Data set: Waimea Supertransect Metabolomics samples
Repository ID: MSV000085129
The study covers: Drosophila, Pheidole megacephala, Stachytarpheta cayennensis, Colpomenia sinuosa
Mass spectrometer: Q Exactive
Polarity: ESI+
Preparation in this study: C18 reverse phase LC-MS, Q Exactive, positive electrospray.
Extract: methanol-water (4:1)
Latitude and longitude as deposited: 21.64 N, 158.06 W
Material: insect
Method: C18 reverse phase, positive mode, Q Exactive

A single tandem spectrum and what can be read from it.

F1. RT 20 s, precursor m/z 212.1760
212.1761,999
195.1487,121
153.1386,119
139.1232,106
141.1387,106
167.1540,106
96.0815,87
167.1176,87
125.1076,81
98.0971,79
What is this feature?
Tentative composition C11H22N3O+. (p = 0.59).
Peaks:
  96.0815 C6H10N+
  98.0971 C6H12N+
  125.1076 C7H13N2+ (C4H9NO lost)
  139.1232 C8H15N2+ (C3H7NO lost)
  141.1387 C8H17N2+ (C3H5NO lost)
  153.1386 C9H17N2+ (C2H5NO lost)
  212.1761 C11H22N3O+ (precursor)
